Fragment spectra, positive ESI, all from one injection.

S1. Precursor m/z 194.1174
58.066 14 C3H8N+
89.060 2
107.049 2
111.968 1
129.979 2
135.044 58 C8H7O2+
138.066 2
142.978 1
149.060 1
194.117 100 precursor
What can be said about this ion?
[M]+ of C11H16NO2; best candidate, uncertain: (4-carboxyphenyl)methyl-trimethylazanium, C[N+](C)(C)Cc1ccc(C(=O)O)cc1. It comes off at 4.8 min.
Ranked candidates for C11H16NO2 [M]+: (4-carboxyphenyl)methyl-trimethylazanium, C[N+](C)(C)Cc1ccc(C(=O)O)cc1 0.58; (3-carboxyphenyl)methyl-trimethylazanium, C[N+](C)(C)Cc1cccc(C(=O)O)c1 0.06; something else 0.36

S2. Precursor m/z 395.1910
75.044 6 C3H7O2+
91.931 6
95.049 20 C6H7O+
99.044 24 C5H7O2+
109.113 5
125.060 10 C7H9O2+
127.075 5 C7H11O2+
155.070 100 C8H11O3+
173.081 6 C8H13O4+
247.977 5
Best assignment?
Ion C17H31O10+, likely [M+H]+ of C17H30O10; structure open. It comes off at 4.9 min.
Ranked candidates for C17H30O10 [M+H]+: COCC1OC(OC2C3COC(O3)C(OC)C2OC)C(OC)C(OC)C1O (in silico) 0.10; COCC1OC(OC2C3COC(O3)C(O)C2OC)C(OC)C(OC)C1OC (in silico) 0.03; COCC1OC(OC2C=C(OC)C(O)OC2CO)C(OC)C(OC)C1OC 0.03; COCC1OC(OC2C3COC(O3)C(OC)C2OC)C(O)C(OC)C1OC (in silico) 0.03; something else 0.81

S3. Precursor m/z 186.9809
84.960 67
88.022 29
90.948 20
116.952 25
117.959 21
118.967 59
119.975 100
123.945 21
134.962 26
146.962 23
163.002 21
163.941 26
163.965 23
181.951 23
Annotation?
Likely inorganic or metal-containing ion. It comes off at 5.2 min.

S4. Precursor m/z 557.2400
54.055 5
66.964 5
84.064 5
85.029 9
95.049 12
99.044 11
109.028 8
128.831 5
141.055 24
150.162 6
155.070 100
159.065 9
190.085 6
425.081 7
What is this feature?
Low-mass fragments fit 155.070 C8H11O3+, 141.055 C7H9O3+, 109.028 C6H5O2+, 99.044 C5H7O2+, 85.029 C4H5O2+. Ranked ion formulas (unconfirmed): C30H37O10+ (65% of fragment height). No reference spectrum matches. It comes off at 5.1 min.

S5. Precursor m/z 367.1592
75.044 23 C3H7O2+
85.028 40 C4H5O2+
90.977 25
95.049 33 C6H7O+
99.044 39 C5H7O2+
109.028 34 C6H5O2+
111.044 8 C6H7O2+
113.060 6 C6H9O2+
125.060 10 C7H9O2+
127.076 9 C7H11O2+
132.971 6
141.054 27 C7H9O3+
155.070 100 C8H11O3+
159.065 7 C7H11O4+
What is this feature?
Ion formula probably C15H27O10+. It comes off at 5.1 min.

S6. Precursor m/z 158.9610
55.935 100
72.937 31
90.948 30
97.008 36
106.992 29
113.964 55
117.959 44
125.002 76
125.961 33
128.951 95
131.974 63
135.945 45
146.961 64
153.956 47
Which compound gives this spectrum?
Likely inorganic or metal-containing ion. It comes off at 5.1 min.

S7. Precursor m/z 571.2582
50.915 5
52.904 5
95.049 11 C6H7O+
99.044 28 C5H7O2+
125.060 9 C7H9O2+
155.070 100 C8H11O3+
233.898 6
263.152 6
399.120 7
493.761 6
Annotation?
Ion C24H43O15+, likely [M+H]+ of C24H42O15; structure open. This scan alone may not settle the call. It comes off at 4.9 min.
Ranked candidates for C24H44O16 [M+H-H2O]+: COCC1OC(OC2C(COC)OC(OC3C(COC)OC(O)C(OC)C3O)C(OC)C2O)C(OC)C(O)C1O 0.10; COCC1OC(OC2C(COC)OC(OC3C(COC)OC(O)C(O)C3OC)C(O)C2OC)C(O)C(OC)C1O 0.04; COC1C(O)OC(CO)C(OC2OC(CO)C(OC3OC(CO)C(O)C(OC)C3OC)C(OC)C2OC)C1OC 0.03; something else 0.83

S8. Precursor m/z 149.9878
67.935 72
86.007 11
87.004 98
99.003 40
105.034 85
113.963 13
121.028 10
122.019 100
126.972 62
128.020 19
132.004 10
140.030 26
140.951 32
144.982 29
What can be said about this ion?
Formula: undetermined. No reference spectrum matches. It comes off at 5.1 min.

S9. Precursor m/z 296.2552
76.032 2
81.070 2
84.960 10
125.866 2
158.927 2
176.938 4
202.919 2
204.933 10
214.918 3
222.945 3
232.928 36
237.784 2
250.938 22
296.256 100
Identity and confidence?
Likely inorganic or metal-containing ion. It comes off at 4.9 min.

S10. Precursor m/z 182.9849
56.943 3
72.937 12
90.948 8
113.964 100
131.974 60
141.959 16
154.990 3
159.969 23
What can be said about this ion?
Likely inorganic or metal-containing ion. It comes off at 5.0 min.

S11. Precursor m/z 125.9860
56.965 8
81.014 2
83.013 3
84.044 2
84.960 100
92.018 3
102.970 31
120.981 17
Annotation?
Probably not a sample metabolite as such: calcium adduct ion, CaC3H4NO2+. It comes off at 5.0 min.

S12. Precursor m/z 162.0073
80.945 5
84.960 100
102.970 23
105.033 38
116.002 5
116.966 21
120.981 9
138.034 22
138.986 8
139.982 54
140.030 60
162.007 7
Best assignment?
Likely inorganic or metal-containing ion. This scan alone may not settle the call. It comes off at 4.9 min.

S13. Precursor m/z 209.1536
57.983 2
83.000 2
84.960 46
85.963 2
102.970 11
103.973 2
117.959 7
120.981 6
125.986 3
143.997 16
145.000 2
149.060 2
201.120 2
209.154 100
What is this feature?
Ion formula probably C13H21O2+. The call may need more than this one scan. It comes off at 5.1 min.

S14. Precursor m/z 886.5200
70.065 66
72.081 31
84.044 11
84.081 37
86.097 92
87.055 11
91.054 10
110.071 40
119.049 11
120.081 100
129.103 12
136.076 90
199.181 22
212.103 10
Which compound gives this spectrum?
Low-mass fragments fit 136.076 C8H10NO+, 129.103 C6H13N2O+, 120.081 C8H10N+, 110.071 C5H8N3+, 91.054 C7H7+, 87.055 C3H7N2O+, 86.097 C5H12N+, 84.081 C5H10N+, 84.044 C4H6NO+, 72.081 C4H10N+, 70.065 C4H8N+. Formula: undetermined. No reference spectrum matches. It comes off at 4.9 min.

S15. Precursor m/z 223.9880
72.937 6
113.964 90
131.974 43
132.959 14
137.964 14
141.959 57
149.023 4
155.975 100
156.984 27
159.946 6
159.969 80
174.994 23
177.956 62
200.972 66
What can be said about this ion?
Likely inorganic or metal-containing ion. It comes off at 5.1 min.

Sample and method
Sample origin: Homo sapiens
MS platform: Q Exactive
Preparation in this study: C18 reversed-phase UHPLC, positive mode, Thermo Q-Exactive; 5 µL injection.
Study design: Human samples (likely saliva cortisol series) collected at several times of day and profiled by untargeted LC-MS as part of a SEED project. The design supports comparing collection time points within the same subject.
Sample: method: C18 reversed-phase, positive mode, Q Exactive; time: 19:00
Dataset: SEED - - part 1 Jan 2018
Keywords: SEED, Human
MassIVE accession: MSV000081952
